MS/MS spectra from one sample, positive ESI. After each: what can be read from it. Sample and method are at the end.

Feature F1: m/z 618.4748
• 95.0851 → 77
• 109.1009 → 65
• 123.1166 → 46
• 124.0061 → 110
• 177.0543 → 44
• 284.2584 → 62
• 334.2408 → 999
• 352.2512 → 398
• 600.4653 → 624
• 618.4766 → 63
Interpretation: Tentatively CCCCCCCCCCCC=CCCCCCCC(O)C(=O)NC(CS(=O)(=O)O)C(O)CCCCCCCCCC or a related isomer (C34H67NO6S, [M+H]+). Likely class: Fatty Acyls. Confidence 0.52. Retention 13.9 min.
Fragment ions: 95.0851 C7H11+; 109.1009 C8H13+; 123.1166 C9H15+; 124.0061 C2H6NO3S+; 177.0543 C10H9O3+; 284.2584 C17H34NO2+; 334.2408 C17H36NO3S+; 352.2512 C17H38NO4S+; 600.4653 C34H66NO5S+ loss of H2O; 618.4766 precursor

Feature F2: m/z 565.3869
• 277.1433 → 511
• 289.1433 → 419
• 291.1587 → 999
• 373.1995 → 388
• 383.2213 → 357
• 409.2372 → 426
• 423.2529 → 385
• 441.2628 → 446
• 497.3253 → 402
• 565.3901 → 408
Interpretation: Ion C36H53O5+, likely [M+H]+ of C36H52O5; structure open. Confidence 0.83. Retention 14.1 min.
Fragment ions: 277.1433 C16H21O4+; 289.1433 C17H21O4+; 291.1587 C17H23O4+; 373.1995 C22H29O5+; 383.2213 C24H31O4+; 409.2372 C26H33O4+; 423.2529 C27H35O4+; 441.2628 C27H37O5+; 497.3253 C31H45O5+ loss of C5H8; 565.3901 precursor

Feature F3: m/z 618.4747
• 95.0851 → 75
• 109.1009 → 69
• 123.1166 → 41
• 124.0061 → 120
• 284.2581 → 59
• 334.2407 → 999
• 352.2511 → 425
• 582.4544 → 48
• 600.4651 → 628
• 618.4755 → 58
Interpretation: Tentatively CCCCCCCCCCCC=CCCCCCCC(O)C(=O)NC(CS(=O)(=O)O)C(O)CCCCCCCCCC or a related isomer (C34H67NO6S, [M+H]+). Likely class: Fatty Acyls. Confidence 0.52. Retention 14.1 min.
Fragment ions: 95.0851 C7H11+; 109.1009 C8H13+; 123.1166 C9H15+; 124.0061 C2H6NO3S+; 284.2581 C17H34NO2+; 334.2407 C17H36NO3S+; 352.2511 C17H38NO4S+; 582.4544 C34H64NO4S+ loss of 2 H2O; 600.4651 C34H66NO5S+ loss of H2O; 618.4755 precursor

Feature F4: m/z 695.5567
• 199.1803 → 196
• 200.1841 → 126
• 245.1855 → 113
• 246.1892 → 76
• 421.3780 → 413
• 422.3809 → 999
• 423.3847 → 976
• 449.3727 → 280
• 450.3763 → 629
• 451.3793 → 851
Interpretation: Reads as inorganic or metal-containing ion. A better scan would help confirm this. Confidence 0.78. Retention 14.2 min.

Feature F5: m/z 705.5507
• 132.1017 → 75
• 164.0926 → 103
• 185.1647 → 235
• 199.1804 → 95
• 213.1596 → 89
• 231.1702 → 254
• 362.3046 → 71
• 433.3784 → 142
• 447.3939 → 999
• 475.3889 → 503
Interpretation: Small ions: 164.0926 C7H10N5+, 132.1017 C6H14NO2+. No confident formula. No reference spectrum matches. Retention 13.9 min.

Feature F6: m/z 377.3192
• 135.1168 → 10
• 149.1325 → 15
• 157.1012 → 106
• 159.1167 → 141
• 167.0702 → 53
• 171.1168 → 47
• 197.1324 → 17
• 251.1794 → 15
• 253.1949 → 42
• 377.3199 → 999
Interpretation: Ion C28H41+, likely [M+H-2H2O]+ of C28H44O2; structure open. A better scan would help confirm this. Confidence 0.73. Retention 13.9 min.
Fragment ions: 135.1168 C10H15+; 149.1325 C11H17+; 157.1012 C12H13+; 159.1167 C12H15+; 171.1168 C13H15+; 197.1324 C15H17+; 251.1794 C19H23+; 253.1949 C19H25+; 377.3199 precursor
Ranked candidates for C28H44O2 [M+H-2H2O]+: 1alpha-hydroxyvitamin D2, C=C1C(=CC=C2CCCC3(C)C2CCC3C(C)C=CC(C)C(C)C)CC(O)CC1O (33%); other (67%)

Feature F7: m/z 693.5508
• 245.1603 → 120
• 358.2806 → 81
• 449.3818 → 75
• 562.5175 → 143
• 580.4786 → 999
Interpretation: Candidate ion formulas, none certain: C37H78N2O7P+, score 0.17. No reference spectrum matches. Retention 14.0 min.

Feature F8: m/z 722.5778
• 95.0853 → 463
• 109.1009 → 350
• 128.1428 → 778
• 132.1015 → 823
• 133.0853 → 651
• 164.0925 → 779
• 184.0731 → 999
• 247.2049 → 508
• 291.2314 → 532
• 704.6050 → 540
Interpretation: Small ions: 164.0925 C7H10N5+, 132.1015 C6H14NO2+, 128.1428 C8H18N+, 109.1009 C8H13+, 95.0853 C7H11+. No confident formula. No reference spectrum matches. Retention 13.8 min.

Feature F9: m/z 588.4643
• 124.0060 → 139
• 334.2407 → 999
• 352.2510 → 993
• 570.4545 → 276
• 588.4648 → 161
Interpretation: Tentatively CCCCCCC=CCCCCCCCC(=O)NC(CS(=O)(=O)O)C(O)CCCCCCCCCCCCCC or a related isomer (C33H65NO5S, [M+H]+). Likely class: Fatty Acyls. Confidence 0.59. Retention 13.9 min.
Fragment ions: 124.0060 C2H6NO3S+; 334.2407 C17H36NO3S+; 352.2510 C17H38NO4S+; 570.4545 C33H64NO4S+ loss of H2O; 588.4648 precursor
Ranked candidates for C33H65NO5S [M+H]+: CCCCCCC=CCCCCCCCC(=O)NC(CS(=O)(=O)O)C(O)CCCCCCCCCCCCCC (59%); other (41%)

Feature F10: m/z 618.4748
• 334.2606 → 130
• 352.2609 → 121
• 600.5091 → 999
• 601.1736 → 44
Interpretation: Ion formula C34H68NO6S+; adduct and structure open. A better scan would help confirm this. Much of the strong signal is not assigned to this ion. Retention 13.9 min.

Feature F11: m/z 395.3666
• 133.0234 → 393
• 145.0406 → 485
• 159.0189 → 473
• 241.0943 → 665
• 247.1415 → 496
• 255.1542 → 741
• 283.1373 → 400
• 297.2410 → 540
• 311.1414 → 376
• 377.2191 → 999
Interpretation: Best ion formula, uncertain: C29H47+. A better scan would help confirm this. Much of the strong signal is not assigned to this ion. Retention 13.8 min.

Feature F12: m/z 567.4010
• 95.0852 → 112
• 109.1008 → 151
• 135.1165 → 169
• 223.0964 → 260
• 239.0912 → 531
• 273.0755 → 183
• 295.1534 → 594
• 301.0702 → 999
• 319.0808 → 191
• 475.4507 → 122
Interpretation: Small ions: 135.1165 C10H15+, 109.1008 C8H13+, 95.0852 C7H11+. No confident formula. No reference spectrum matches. Retention 14.2 min.

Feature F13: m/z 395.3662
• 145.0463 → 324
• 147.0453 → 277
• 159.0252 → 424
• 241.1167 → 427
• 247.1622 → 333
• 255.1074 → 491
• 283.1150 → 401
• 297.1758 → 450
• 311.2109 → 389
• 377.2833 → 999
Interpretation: Best ion formula, uncertain: C29H47+. A better scan would help confirm this. Much of the strong signal is not assigned to this ion. Retention 14.0 min.

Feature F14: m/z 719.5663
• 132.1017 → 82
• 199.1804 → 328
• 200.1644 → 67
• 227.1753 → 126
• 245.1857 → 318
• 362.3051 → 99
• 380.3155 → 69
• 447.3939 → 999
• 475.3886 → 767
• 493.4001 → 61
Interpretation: Small ions: 132.1017 C6H14NO2+. Candidate ion formulas, none certain: C39H80N2O7P+, score 0.40. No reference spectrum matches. Retention 14.2 min.

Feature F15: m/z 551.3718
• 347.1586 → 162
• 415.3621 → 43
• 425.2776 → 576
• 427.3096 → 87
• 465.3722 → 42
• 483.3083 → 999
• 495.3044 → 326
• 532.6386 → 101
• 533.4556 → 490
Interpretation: Best ion formula, uncertain: C35H51O5+. A better scan would help confirm this. Much of the strong signal is not assigned to this ion. Retention 14.1 min.

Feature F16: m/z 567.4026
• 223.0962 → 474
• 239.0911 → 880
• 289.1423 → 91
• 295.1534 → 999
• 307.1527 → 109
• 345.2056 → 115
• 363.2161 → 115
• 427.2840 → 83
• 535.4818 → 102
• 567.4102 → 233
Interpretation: Tentatively Furoadhyperforin B, CCC(C)C(=O)C12C(=O)C3=C(OC(C(C)(C)O)C3)C(CC=C(C)C)(CC(CC=C(C)C)C1(C)CCC=C(C)C)C2=O or a related isomer (C36H54O5, [M+H]+). Likely class: Prenol lipids. Confidence 0.52. Retention 13.8 min.
Fragment ions: 223.0962 C12H15O4+; 239.0911 C12H15O5+; 289.1423 C17H21O4+; 295.1534 C16H23O5+; 307.1527 C17H23O5+; 345.2056 C21H29O4+; 363.2161 C21H31O5+; 427.2840 C27H39O4+

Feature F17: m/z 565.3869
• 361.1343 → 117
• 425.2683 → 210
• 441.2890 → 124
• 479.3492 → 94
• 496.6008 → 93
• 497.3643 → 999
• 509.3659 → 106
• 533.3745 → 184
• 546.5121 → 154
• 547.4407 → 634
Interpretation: Ion formula C36H53O5+; adduct and structure open. A better scan would help confirm this. Retention 14.1 min.

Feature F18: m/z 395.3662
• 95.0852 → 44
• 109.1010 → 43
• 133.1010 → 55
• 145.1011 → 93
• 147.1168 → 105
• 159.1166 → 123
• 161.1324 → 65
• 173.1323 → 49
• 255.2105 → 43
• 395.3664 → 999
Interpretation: Best ion formula, uncertain: C29H47+. Confidence 0.88. Retention 14.0 min.
Fragment ions: 95.0852 C7H11+; 109.1010 C8H13+; 133.1010 C10H13+; 145.1011 C11H13+; 147.1168 C11H15+; 159.1166 C12H15+; 161.1324 C12H17+; 173.1323 C13H17+; 255.2105 C19H27+; 395.3664 precursor
Ranked candidates: Ikshusterol, CCC(CCC(C)C1CCC2C3C(O)C=C4CC(O)CCC4(C)C3CCC12C)C(C)C as [M+H-2H2O]+ (19%); Stigmast-4-ene-3,6-diol, CCC(CCC(C)C1CCC2C3CC(O)C4=CC(O)CCC4(C)C3CCC12C)C(C)C as [M+H-2H2O]+ (4%); CCC(CCC(C)C1CCC2C3C=CC4=CC=CCC4(C)C3CCC12C)C(C)C as [M+H]+ (4%); other (73%)

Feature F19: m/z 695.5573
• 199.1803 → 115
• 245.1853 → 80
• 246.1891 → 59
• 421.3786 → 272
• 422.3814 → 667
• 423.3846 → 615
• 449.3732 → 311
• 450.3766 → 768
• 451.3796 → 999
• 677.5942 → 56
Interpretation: Reads as inorganic or metal-containing ion. A better scan would help confirm this. Confidence 0.78. Retention 14.0 min.

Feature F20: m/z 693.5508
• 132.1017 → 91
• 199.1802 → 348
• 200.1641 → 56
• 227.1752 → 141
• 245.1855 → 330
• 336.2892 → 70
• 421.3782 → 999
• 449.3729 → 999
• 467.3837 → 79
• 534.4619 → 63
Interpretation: Small ions: 132.1017 C6H14NO2+. Candidate ion formulas, none certain: C37H78N2O7P+, score 0.31. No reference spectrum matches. Retention 14.0 min.

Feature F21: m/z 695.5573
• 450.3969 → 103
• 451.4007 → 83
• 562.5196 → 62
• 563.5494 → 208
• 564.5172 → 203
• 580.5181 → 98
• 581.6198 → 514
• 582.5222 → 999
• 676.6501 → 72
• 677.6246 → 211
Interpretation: Reads as inorganic or metal-containing ion. Confidence 0.65. Retention 14.0 min.

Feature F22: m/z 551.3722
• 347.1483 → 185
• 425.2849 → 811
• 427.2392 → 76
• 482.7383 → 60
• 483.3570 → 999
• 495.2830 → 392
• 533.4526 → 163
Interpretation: Best ion formula, uncertain: C35H51O5+. A better scan would help confirm this. Much of the strong signal is not assigned to this ion. Retention 13.9 min.

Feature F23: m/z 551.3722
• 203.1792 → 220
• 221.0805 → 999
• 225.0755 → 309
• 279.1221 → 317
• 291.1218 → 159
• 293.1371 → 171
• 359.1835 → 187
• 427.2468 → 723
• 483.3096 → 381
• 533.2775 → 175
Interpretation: Best ion formula, uncertain: C35H51O5+. Likely class: Prenol lipids. Confidence 0.72. Retention 13.9 min.
Fragment ions: 203.1792 C15H23+; 221.0805 C12H13O4+; 225.0755 C11H13O5+; 279.1221 C15H19O5+; 291.1218 C16H19O5+; 293.1371 C16H21O5+; 359.1835 C21H27O5+; 427.2468 C26H35O5+; 483.3096 C30H43O5+ loss of C5H8
Ranked candidates for C35H50O5 [M+H]+: CC(C)=CCCC1(C)C(CC=C(C)C)CC2(CC=C(C)C)C(=O)C1(C(=O)C(C)C)C(=O)C1=C2OC(C)(C)C2OC12 (in silico) (6%); CC(C)=CCCC(C)=CCC12CC3C(C4OC4(C)C)C(CC=C(C)C)(C1=O)C(=O)C(C(=O)C(C)C)(C2=O)C3(C)C (4%); other (90%)

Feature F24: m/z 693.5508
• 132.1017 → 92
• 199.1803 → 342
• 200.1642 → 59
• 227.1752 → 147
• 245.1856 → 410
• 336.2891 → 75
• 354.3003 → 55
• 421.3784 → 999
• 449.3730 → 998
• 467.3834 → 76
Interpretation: Small ions: 132.1017 C6H14NO2+. Candidate ion formulas, none certain: C37H78N2O7P+, score 0.25. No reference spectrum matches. Retention 14.1 min.

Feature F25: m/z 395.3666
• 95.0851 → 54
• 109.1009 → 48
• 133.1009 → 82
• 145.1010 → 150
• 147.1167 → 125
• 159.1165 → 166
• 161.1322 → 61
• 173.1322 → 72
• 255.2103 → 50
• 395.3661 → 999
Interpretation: Best ion formula, uncertain: C29H47+. Likely class: Steroids and steroid derivatives. Confidence 0.88. Retention 13.8 min.
Fragment ions: 95.0851 C7H11+; 109.1009 C8H13+; 133.1009 C10H13+; 145.1010 C11H13+; 147.1167 C11H15+; 159.1165 C12H15+; 161.1322 C12H17+; 173.1322 C13H17+; 255.2103 C19H27+; 395.3661 precursor
Ranked candidates: Ikshusterol, CCC(CCC(C)C1CCC2C3C(O)C=C4CC(O)CCC4(C)C3CCC12C)C(C)C as [M+H-2H2O]+ (19%); Stigmast-4-ene-3,6-diol, CCC(CCC(C)C1CCC2C3CC(O)C4=CC(O)CCC4(C)C3CCC12C)C(C)C as [M+H-2H2O]+ (4%); CCC(CCC(C)C1CCC2C3C=CC4=CC=CCC4(C)C3CCC12C)C(C)C as [M+H]+ (4%); other (73%)

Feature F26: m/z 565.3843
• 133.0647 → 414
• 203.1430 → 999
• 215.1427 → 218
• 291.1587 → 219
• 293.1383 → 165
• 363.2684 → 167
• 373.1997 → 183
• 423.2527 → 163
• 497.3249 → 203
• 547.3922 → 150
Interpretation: Best ion formula, uncertain: C36H53O5+. A better scan would help confirm this. Confidence 0.79. Retention 13.8 min.
Fragment ions: 133.0647 C9H9O+; 203.1430 C14H19O+; 215.1427 C15H19O+; 291.1587 C17H23O4+; 293.1383 C16H21O5+; 363.2684 C26H35O+; 373.1997 C22H29O5+; 423.2527 C27H35O4+; 497.3249 C31H45O5+ loss of C5H8
Ranked candidates for C36H52O5 [M+H]+: CCC(C)C(=O)C12C(=O)C3=C(OC(C)(C)C4OC34)C(CC=C(C)C)(CC(CC=C(C)C)C1(C)CCC=C(C)C)C2=O (in silico) (7%); CCC(C)C(=O)C12C(=O)C3(CC=C(C)CCC=C(C)C)CC(C(C4OC4(C)C)C(CC=C(C)C)(C3=O)C1=O)C2(C)C (3%); other (90%)

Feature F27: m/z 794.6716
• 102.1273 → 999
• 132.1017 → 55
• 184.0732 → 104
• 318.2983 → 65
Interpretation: Small ions: 132.1017 C6H14NO2+, 102.1273 C6H16N+. No confident formula. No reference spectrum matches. Retention 14.1 min.

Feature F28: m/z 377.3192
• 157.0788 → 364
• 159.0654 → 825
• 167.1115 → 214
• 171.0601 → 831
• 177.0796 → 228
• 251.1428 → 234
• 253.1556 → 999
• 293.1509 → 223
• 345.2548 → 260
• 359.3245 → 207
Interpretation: Ion formula C28H41+; adduct and structure open. A better scan would help confirm this. Much of the strong signal is not assigned to this ion. Retention 13.9 min.

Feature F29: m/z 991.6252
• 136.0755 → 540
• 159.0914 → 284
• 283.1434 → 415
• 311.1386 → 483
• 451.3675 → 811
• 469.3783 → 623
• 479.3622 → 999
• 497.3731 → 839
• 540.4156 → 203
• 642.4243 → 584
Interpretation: Small ions: 159.0914 C10H11N2+, 136.0755 C8H10NO+. No confident formula. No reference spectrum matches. Retention 13.9 min.

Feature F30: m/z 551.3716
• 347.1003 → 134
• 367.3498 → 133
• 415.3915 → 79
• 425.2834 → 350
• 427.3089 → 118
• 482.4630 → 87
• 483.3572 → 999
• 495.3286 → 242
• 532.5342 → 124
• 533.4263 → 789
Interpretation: Best ion formula, uncertain: C35H51O5+. A better scan would help confirm this. Much of the strong signal is not assigned to this ion. Retention 13.8 min.

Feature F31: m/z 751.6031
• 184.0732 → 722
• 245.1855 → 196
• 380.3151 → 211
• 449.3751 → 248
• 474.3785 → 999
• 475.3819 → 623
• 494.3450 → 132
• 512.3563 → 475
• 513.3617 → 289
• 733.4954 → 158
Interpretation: No confident formula. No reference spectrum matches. Retention 14.0 min.

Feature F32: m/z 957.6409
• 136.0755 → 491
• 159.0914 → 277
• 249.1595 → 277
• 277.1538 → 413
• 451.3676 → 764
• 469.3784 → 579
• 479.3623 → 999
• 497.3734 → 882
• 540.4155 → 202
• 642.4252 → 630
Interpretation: Small ions: 159.0914 C10H11N2+, 136.0755 C8H10NO+. No confident formula. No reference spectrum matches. Retention 13.9 min.

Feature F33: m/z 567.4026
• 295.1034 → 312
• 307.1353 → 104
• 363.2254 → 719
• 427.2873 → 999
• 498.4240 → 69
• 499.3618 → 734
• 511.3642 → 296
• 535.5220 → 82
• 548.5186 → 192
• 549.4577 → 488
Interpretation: Ion formula C36H55O5+; adduct and structure open. A better scan would help confirm this. Retention 13.8 min.

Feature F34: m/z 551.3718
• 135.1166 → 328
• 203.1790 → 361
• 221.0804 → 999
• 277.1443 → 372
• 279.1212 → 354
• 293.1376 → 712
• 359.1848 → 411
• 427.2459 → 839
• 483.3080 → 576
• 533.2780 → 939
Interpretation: Best ion formula, uncertain: C35H51O5+. Likely class: Prenol lipids. Confidence 0.72. Retention 14.1 min.
Fragment ions: 135.1166 C10H15+; 203.1790 C15H23+; 221.0804 C12H13O4+; 279.1212 C15H19O5+; 293.1376 C16H21O5+; 359.1848 C21H27O5+; 427.2459 C26H35O5+; 483.3080 C30H43O5+ loss of C5H8
Ranked candidates for C35H50O5 [M+H]+: CC(C)=CCCC1(C)C(CC=C(C)C)CC2(CC=C(C)C)C(=O)C1(C(=O)C(C)C)C(=O)C1=C2OC(C)(C)C2OC12 (in silico) (6%); CC(C)=CCCC(C)=CCC12CC3C(C4OC4(C)C)C(CC=C(C)C)(C1=O)C(=O)C(C(=O)C(C)C)(C2=O)C3(C)C (4%); other (90%)

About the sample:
Source given for the study: soil microbial community
MS platform: LTQ Orbitrap Velos Pro
This injection: method: LC-MS/MS positive mode, reversed-phase lipidomics; time: 30 min after wet-up; treatment: rewetting with water to 19% gravimetric water; material: arid grassland soil
Project: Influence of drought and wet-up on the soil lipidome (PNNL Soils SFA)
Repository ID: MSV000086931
